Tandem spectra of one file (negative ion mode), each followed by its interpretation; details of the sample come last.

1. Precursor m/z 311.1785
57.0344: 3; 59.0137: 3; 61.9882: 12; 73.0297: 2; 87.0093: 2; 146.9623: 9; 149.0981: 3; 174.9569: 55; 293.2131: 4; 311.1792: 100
By mass alone: 59.0137 C2H3O2-, 57.0344 C3H5O-. The spectrum may be mixed. Elutes at 6.5 min. Energy setting: 30.

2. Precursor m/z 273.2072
57.0344: 13 C3H5O-; 59.0137: 46 C2H3O2-; 87.0094: 46 C3H3O3- (loss of C12H26O); 97.0669: 6 C6H9O- (loss of C9H20O3); 113.0619: 6 C6H9O2- (loss of C9H20O2); 125.0982: 5 C8H13O- (loss of C7H16O3); 169.0089: 6; 169.0879: 27; 213.0775: 100; 227.2022: 68 C14H27O2- (loss of CH2O2)
Ion formula C15H29O4-; adduct and structure open. Confidence 1.00. The spectrum may be mixed. Elutes at 6.6 min. Energy setting: 30.

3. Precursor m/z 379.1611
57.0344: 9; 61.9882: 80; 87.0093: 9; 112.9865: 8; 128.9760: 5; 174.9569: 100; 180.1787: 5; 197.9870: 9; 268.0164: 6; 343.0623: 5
By mass alone: 87.0093 C3H3O3-, 57.0344 C3H5O-. Elutes at 6.6 min. Energy setting: 30.

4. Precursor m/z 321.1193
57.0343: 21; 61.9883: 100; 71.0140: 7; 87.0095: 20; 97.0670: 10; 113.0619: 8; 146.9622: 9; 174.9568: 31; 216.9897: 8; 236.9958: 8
Best ion formula, uncertain: C13H21O9-. Another ion of the same compound would help confirm this. Much of the strong signal is not assigned to this ion. Elutes at 6.7 min. Energy setting: 30.

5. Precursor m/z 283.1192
57.0344: 100 C3H5O-; 59.0137: 80 C2H3O2-; 61.9883: 66; 81.0350: 72 C5H5O-; 83.0507: 95 C5H7O-; 99.0462: 96 C5H7O2- (loss of C9H12O4); 215.0933: 87 C10H15O5- (loss of C4H4O); 239.1657: 55; 239.2022: 92; 265.1808: 89
Best ion formula, uncertain: C14H19O6-. The call may need more than this one scan. Confidence 0.78. Elutes at 6.7 min. Energy setting: 30.

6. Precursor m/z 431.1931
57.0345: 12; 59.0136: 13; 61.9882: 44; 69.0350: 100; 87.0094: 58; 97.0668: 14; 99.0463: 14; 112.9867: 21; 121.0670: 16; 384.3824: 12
By mass alone: 87.0094 C3H3O3-, 69.0350 C4H5O-, 59.0136 C2H3O2-, 57.0345 C3H5O-. Ranked ion formulas (unconfirmed): C21H27N4O6- 0.08. Elutes at 6.7 min. Energy setting: 30.

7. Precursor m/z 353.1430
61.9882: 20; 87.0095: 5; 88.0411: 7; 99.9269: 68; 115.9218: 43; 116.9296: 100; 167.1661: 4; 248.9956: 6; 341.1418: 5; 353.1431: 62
By mass alone: 88.0411 C3H6NO2-, 87.0095 C3H3O3-. Elutes at 6.8 min. Energy setting: 30.

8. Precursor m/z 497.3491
57.0343: 3; 61.9882: 16; 69.0233: 24; 125.0982: 100 C8H13O-; 187.0984: 44 C9H15O4-; 219.1390: 3; 243.1241: 12 C12H19O5-; 253.2176: 86 C16H29O2-; 261.1342: 15 C12H21O6-; 494.0192: 4
Best ion formula, uncertain: C28H49O7-. The call may need more than this one scan. Confidence 0.84. Elutes at 6.9 min. Energy setting: 30.

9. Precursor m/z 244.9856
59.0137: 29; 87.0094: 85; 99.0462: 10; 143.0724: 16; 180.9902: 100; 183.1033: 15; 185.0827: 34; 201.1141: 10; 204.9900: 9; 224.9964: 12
By mass alone: 87.0094 C3H3O3-, 59.0137 C2H3O2-. The spectrum may be mixed. Elutes at 7.2 min. Energy setting: 30.

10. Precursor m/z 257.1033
57.0344: 45 C3H5O-; 59.0137: 53 C2H3O2- (loss of C10H14O4); 78.9594: 69; 87.0095: 62 C3H3O3- (loss of C9H14O3); 99.0461: 34 C5H7O2- (loss of C7H10O4); 155.0723: 38 C8H11O3- (loss of C4H6O3); 210.9503: 56; 228.9607: 64; 239.1656: 33; 257.1033: 100 precursor
Best ion formula, uncertain: C12H17O6-. Another ion of the same compound would help confirm this. Confidence 0.87. Elutes at 7.2 min. Energy setting: 30.

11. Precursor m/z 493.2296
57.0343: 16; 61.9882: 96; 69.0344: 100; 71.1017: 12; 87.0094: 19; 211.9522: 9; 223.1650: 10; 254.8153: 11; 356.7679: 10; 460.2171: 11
By mass alone: 87.0094 C3H3O3-, 69.0344 C4H5O-, 57.0343 C3H5O-. Elutes at 7.3 min. Energy setting: 30.

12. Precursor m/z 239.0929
57.0343: 28 C3H5O- (loss of C9H10O4); 111.0462: 16 C6H7O2- (loss of C6H8O3); 135.0826: 16 C9H11O- (loss of C3H4O4); 137.0617: 15 C8H9O2- (loss of C4H6O3); 151.1138: 33 C10H15O- (loss of C2O4); 154.0644: 20 C8H10O3-•; 195.1037: 28 C11H15O3- (loss of CO2); 195.1396: 100; 223.0288: 22; 239.0931: 58 precursor
Ion formula C12H15O5-; adduct and structure open. Confidence 0.96. Elutes at 7.4 min. Energy setting: 30.

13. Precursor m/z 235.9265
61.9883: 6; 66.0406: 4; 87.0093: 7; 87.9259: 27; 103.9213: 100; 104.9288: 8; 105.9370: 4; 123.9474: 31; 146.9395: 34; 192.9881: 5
Likely inorganic or metal-containing ion. Confidence 0.80. Elutes at 7.5 min. Energy setting: 30.

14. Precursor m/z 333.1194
57.0343: 45 C3H5O-; 61.9883: 100; 87.0094: 97 C3H3O3-; 112.9867: 85; 113.0619: 31; 129.9768: 41; 145.0513: 18 C6H9O4- (loss of C8H12O5); 197.0827: 29 C10H13O4- (loss of C4H8O5); 229.0105: 28; 287.1140: 57 C13H19O7- (loss of CH2O2)
Best ion formula, uncertain: C14H21O9-. Another ion of the same compound would help confirm this. Confidence 0.75. The spectrum may be mixed. Elutes at 7.7 min. Energy setting: 30.

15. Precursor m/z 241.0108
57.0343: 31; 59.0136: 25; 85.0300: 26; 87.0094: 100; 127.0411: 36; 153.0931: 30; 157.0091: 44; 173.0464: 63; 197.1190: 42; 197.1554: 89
By mass alone: 87.0094 C3H3O3-, 85.0300 C4H5O2-, 59.0136 C2H3O2-, 57.0343 C3H5O-. The spectrum may be mixed. Elutes at 7.8 min. Energy setting: 30.

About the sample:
Organism or sample type: Homo sapiens
Instrument: Thermo Q Exactive Orbitrap
Sample: material: pancreatic cancer cells; extract: methanol/MTBE/water lipid extraction (upper MTBE phase); strain: MiaPaCa-2; chromatography: Reversed phase; Cadenza CD-C18 HPLC column (3.0 μm) 2.0 mm i.d. x 150 mm length (Imtakt, CD025)
Project: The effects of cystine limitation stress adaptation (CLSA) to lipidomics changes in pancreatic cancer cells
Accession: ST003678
